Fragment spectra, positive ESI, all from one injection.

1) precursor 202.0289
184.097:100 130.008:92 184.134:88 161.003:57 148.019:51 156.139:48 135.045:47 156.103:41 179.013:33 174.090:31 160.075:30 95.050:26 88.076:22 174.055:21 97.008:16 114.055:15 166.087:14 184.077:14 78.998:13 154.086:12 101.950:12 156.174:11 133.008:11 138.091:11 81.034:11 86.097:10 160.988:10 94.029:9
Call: Low-mass fragments fit 114.055 C5H8NO2+, 95.050 C6H7O+, 94.029 C5H4NO+, 81.034 C5H5O+. Elutes at 10.4 min.

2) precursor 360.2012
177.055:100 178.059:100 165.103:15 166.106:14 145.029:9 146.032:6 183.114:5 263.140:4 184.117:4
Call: Best ion formula, uncertain: C17H30NO7+. Another ion of the same compound would help confirm this. Elutes at 10.3 min.

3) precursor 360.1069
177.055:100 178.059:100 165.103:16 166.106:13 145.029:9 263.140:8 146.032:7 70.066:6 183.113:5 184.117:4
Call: Low-mass fragments fit 165.103 C9H13N2O+, 70.066 C4H8N+. Elutes at 10.4 min.

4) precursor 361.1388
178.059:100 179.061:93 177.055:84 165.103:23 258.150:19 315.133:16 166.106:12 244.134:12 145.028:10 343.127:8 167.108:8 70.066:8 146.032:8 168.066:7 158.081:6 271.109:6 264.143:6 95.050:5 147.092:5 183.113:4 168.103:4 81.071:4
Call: Low-mass fragments fit 168.066 C8H10NO3+, 165.103 C9H13N2O+, 95.050 C6H7O+, 70.066 C4H8N+. Elutes at 10.3 min.

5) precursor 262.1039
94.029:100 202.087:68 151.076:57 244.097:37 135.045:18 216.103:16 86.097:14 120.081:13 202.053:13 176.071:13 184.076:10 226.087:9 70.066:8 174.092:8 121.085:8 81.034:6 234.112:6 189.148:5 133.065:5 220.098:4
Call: Best ion formula, uncertain: C12H17NNaO4+. Another ion of the same compound would help confirm this. Estimated probability 0.66. Elutes at 10.3 min.
Annotated peaks: 220.098 = C12H14NO3+ loss of H3NaO; 202.087 = C12H12NO2+ loss of H5NaO2; 184.076 = C12H10NO+ loss of H7NaO3; 176.071 = C10H10NO2+ loss of C2H7NaO2; 174.092 = C11H12NO+ loss of CH5NaO3; 151.076 = C9H11O2+; 135.045 = C8H7O2+; 133.065 = C9H9O+; 120.081 = C8H10N+; 94.029 = C5H4NO+; 86.097 = C5H12N+; 81.034 = C5H5O+; 70.066 = C4H8N+

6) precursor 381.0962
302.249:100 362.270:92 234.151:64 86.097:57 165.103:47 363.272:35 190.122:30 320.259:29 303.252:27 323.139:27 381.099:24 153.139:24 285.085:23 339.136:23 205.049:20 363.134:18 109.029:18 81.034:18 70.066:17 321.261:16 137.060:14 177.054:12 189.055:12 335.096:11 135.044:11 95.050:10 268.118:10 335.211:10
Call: Low-mass fragments fit 165.103 C9H13N2O+, 153.139 C9H17N2+, 109.029 C6H5O2+, 95.050 C6H7O+, 86.097 C5H12N+, 81.034 C5H5O+, 70.066 C4H8N+. Possible markers: 86.097 (leucine or isoleucine immonium), 70.066 (proline immonium). Elutes at 10.3 min.

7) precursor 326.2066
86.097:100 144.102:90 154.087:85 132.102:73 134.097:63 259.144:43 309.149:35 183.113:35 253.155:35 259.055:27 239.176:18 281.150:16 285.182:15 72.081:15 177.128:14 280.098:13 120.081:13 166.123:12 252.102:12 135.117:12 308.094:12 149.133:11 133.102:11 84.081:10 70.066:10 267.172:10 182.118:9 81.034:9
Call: Precursor loses C2H7N to 281.150. Low-mass fragments fit 166.123 C10H16NO+, 154.087 C8H12NO2+, 149.133 C11H17+, 144.102 C7H14NO2+, 135.117 C10H15+, 134.097 C9H12N+, 133.102 C10H13+, 132.102 C6H14NO2+, 120.081 C8H10N+, 86.097 C5H12N+, 84.081 C5H10N+, 81.034 C5H5O+, 72.081 C4H10N+, 70.066 C4H8N+. Possible markers: 86.097 (leucine or isoleucine immonium). Ranked ion formulas (unconfirmed): C16H28N3O4+, score 0.10. Elutes at 10.4 min.

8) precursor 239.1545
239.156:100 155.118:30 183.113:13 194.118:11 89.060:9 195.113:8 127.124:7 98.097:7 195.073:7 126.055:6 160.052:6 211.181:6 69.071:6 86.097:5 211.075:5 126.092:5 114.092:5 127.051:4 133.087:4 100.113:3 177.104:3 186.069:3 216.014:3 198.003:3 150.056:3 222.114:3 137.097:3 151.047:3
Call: Low-mass fragments fit 100.113 C6H14N+, 98.097 C6H12N+, 89.060 C4H9O2+, 86.097 C5H12N+, 69.071 C5H9+. Possible markers: 89.060 (polyethylene glycol unit), 86.097 (leucine or isoleucine immonium). Elutes at 10.4 min.

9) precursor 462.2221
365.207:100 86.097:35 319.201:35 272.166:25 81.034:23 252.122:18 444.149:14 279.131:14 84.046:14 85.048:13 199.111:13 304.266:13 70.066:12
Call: Low-mass fragments fit 86.097 C5H12N+, 81.034 C5H5O+, 70.066 C4H8N+. Possible markers: 86.097 (leucine or isoleucine immonium). Elutes at 10.3 min.

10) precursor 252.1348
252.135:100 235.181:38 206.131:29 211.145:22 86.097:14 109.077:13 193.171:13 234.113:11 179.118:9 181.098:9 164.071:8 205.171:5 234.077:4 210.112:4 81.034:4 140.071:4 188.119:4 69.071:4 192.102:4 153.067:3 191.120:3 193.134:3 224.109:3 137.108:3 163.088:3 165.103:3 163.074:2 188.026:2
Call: Best ion formula, uncertain: C12H18N3O3+. This scan alone may not settle the call. Elutes at 10.3 min.

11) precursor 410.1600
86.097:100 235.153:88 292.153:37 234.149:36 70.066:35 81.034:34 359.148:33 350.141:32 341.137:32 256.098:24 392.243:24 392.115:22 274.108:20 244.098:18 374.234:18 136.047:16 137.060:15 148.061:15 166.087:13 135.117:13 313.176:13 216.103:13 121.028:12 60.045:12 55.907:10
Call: Precursor loses C2H4O2 to 350.141. Low-mass fragments fit 166.087 C9H12NO2+, 86.097 C5H12N+, 81.034 C5H5O+, 70.066 C4H8N+. Possible markers: 86.097 (leucine or isoleucine immonium), 70.066 (proline immonium). Elutes at 10.4 min.

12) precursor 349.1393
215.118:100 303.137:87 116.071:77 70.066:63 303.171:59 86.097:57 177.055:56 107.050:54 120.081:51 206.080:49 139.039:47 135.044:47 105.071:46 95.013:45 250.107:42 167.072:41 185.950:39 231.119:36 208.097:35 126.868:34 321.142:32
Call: Best ion formula, uncertain: C17H21N2O6+. Estimated probability 0.74. Elutes at 10.4 min.
Structure candidates for C17H20N2O6 [M+H]+, most likely first: O=C(CO)C(=O)NC(Cc1ccccc1)C(=O)N1CCCC1C(=O)O (in silico): 0.10; something else: 0.90
Annotated peaks: 215.118 = C13H15N2O+; 177.055 = C10H9O3+; 167.072 = C9H11O3+; 139.039 = C7H7O3+; 135.044 = C8H7O2+; 120.081 = C8H10N+; 116.071 = C5H10NO2+; 107.050 = C7H7O+; 105.071 = C8H9+; 95.013 = C5H3O2+; 86.097 = C5H12N+; 70.066 = C4H8N+

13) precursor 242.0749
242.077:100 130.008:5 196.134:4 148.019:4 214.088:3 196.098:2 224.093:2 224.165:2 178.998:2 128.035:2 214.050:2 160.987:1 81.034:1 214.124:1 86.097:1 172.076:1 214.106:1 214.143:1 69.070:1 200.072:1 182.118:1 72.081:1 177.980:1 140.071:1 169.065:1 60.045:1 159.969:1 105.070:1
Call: Low-mass fragments fit 128.035 C5H6NO3+. Elutes at 10.4 min.

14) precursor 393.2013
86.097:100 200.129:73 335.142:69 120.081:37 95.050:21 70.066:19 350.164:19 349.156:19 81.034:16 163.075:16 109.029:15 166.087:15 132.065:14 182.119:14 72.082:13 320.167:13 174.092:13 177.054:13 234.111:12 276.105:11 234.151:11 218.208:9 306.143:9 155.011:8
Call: Low-mass fragments fit 120.081 C8H10N+, 109.029 C6H5O2+, 95.050 C6H7O+, 86.097 C5H12N+, 81.034 C5H5O+. Possible markers: 120.081 (phenylalanine immonium), 86.097 (leucine or isoleucine immonium). Elutes at 10.4 min.

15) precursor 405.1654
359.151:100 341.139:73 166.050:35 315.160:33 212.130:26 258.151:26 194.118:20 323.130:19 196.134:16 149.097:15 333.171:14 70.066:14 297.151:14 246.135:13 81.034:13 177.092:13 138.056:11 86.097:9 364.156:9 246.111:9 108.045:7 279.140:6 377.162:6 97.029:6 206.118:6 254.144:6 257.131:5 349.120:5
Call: Best ion formula, uncertain: C20H25N2O7+. Another ion of the same compound would help confirm this. Estimated probability 0.60. Elutes at 10.3 min.
Annotated peaks: 333.171 = C19H25O5+ loss of CN2O2; 315.160 = C19H23O4+ loss of CH2N2O3; 297.151 = C19H21O3+; 246.135 = C11H20NO5+; 212.130 = C11H18NO3+; 206.118 = C12H16NO2+; 196.134 = C11H18NO2+; 194.118 = C11H16NO2+; 177.092 = C11H13O2+; 166.050 = C8H8NO3+; 149.097 = C10H13O+; 138.056 = C7H8NO2+; 108.045 = C6H6NO+; 97.029 = C5H5O2+; 86.097 = C5H12N+; 81.034 = C5H5O+; 70.066 = C4H8N+

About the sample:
Source given for the study: cereal vinegar sediment (food)
Instrument: Q Exactive HF-X
Study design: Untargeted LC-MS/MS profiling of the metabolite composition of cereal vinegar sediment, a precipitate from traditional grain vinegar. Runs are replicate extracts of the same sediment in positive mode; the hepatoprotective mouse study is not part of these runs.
Extract: 80% methanol
Method: positive mode, HSS T3, Q Exactive HF-X
Material: cereal vinegar sediment
Title: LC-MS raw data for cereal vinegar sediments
Keywords: cereal vinegar sediment, LC-MS
